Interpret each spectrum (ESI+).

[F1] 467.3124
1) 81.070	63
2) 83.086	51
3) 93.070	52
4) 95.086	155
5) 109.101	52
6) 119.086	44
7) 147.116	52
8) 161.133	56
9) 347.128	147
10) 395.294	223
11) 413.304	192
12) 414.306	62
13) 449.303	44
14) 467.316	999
Ion formula probably C28H44NaO4+. Estimated probability 0.53. Retention 5.1 min.
Annotated peaks: 81.070 = C6H9+; 83.086 = C6H11+; 93.070 = C7H9+; 95.086 = C7H11+; 109.101 = C8H13+; 119.086 = C9H11+; 147.116 = C11H15+; 161.133 = C12H17+; 395.294 = C27H39O2+ loss of CH5NaO2; 449.303 = C28H42NaO3+ loss of H2O; 467.316 = precursor

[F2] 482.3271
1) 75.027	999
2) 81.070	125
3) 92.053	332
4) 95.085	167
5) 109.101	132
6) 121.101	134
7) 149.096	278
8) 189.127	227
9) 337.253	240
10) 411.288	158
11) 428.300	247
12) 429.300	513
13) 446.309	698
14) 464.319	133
Ion formula probably C27H48NO4S+. This scan alone may not settle the call. Estimated probability 0.67. Retention 5.1 min.
Annotated peaks: 75.027 = C3H7S+; 81.070 = C6H9+; 92.053 = C3H10NS+; 95.085 = C7H11+; 109.101 = C8H13+; 121.101 = C9H13+; 149.096 = C10H13O+; 189.127 = C13H17O+; 337.253 = C24H33O+; 428.300 = C27H42NOS+ loss of 3 H2O; 446.309 = C27H44NO2S+ loss of 2 H2O; 464.319 = C27H46NO3S+ loss of H2O
Possible structures for C27H47NO4S [M+H]+ (probability): CSCCNC(=O)CCC(C)C1CCC2C3C(O)CC4CC(O)CCC4(C)C3CC(O)C12C 0.28; CSCCNC(=O)CCC(C)C1CCC2C3C(O)C(O)C4CC(O)CCC4(C)C3CCC12C 0.09; other 0.63

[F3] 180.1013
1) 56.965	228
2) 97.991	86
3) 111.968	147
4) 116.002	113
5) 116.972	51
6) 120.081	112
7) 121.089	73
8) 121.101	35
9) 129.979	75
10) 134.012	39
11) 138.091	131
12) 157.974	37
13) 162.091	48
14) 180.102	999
Ion formula C10H14NO2+; adduct and structure open. Retention 5.1 min.

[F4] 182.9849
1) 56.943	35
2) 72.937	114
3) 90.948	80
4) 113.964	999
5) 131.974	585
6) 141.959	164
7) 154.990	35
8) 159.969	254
Reads as inorganic or metal-containing ion. Estimated probability 0.80. Retention 5.1 min.

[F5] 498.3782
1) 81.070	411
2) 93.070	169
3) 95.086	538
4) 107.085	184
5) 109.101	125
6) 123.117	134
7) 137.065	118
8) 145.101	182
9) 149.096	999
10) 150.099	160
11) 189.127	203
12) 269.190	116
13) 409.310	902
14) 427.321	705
Likely formula C28H48O6 ([M+NH4]+, ion C28H52NO6+). Estimated probability 0.80. Retention 5.1 min.
Annotated peaks: 81.070 = C6H9+; 93.070 = C7H9+; 95.086 = C7H11+; 107.085 = C8H11+; 109.101 = C8H13+; 123.117 = C9H15+; 145.101 = C11H13+; 149.096 = C10H13O+; 189.127 = C13H17O+; 269.190 = C19H25O+; 409.310 = C28H41O2+ loss of H11NO4; 427.321 = C28H43O3+ loss of H9NO3

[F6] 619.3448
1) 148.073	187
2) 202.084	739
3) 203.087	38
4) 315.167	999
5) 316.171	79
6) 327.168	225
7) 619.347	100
[M+Na]+ of C33H48N4O6, probably Stercobilinogen, CCC1C(=O)NC(Cc2[nH]c(Cc3[nH]c(CC4NC(=O)C(C)C4CC)c(C)c3CCC(=O)O)c(CCC(=O)O)c2C)C1C. Estimated probability 0.77. Retention 5.1 min.
Annotated peaks: 148.073 = C7H11NNaO+; 202.084 = C10H13NNaO2+; 619.347 = precursor
Possible structures for C33H48N4O6 [M+Na]+ (probability): Stercobilinogen, CCC1C(=O)NC(Cc2[nH]c(Cc3[nH]c(CC4NC(=O)C(C)C4CC)c(C)c3CCC(=O)O)c(CCC(=O)O)c2C)C1C 0.77; other 0.23

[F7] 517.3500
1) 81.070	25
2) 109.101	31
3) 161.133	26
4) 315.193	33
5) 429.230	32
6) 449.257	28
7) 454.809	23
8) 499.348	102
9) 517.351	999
Ion formula probably C29H50NaO6+. Another ion of the same compound would help confirm this. Retention 5.1 min.

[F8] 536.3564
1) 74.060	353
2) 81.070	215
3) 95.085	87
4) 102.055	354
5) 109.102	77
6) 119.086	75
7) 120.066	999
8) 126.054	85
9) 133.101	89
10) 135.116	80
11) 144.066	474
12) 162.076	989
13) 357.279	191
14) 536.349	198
Tentatively CC(=O)OC(C)C(NC1CCC2(C)C(C1)CC(O)C1C2CCC2(C)C(C(C)CCC(=O)O)CCC12)C(=O)O (C30H49NO7, [M+H]+). Estimated probability 0.56. Retention 5.1 min.
Annotated peaks: 74.060 = C3H8NO+; 81.070 = C6H9+; 95.085 = C7H11+; 102.055 = C4H8NO2+; 109.102 = C8H13+; 119.086 = C9H11+; 120.066 = C4H10NO3+; 126.054 = C6H8NO2+; 133.101 = C10H13+; 135.116 = C10H15+; 144.066 = C6H10NO3+; 162.076 = C6H12NO4+; 357.279 = C24H37O2+
Possible structures for C30H49NO7 [M+H]+ (probability): CC(=O)OC(C)C(NC1CCC2(C)C(C1)CC(O)C1C2CCC2(C)C(C(C)CCC(=O)O)CCC12)C(=O)O 0.56; other 0.44

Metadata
Organism or sample type: Rattus norvegicus
Mass spectrometer: maXis
Study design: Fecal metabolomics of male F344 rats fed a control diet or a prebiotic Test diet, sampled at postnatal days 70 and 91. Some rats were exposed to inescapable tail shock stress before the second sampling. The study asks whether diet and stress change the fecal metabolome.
Material: feces
Method: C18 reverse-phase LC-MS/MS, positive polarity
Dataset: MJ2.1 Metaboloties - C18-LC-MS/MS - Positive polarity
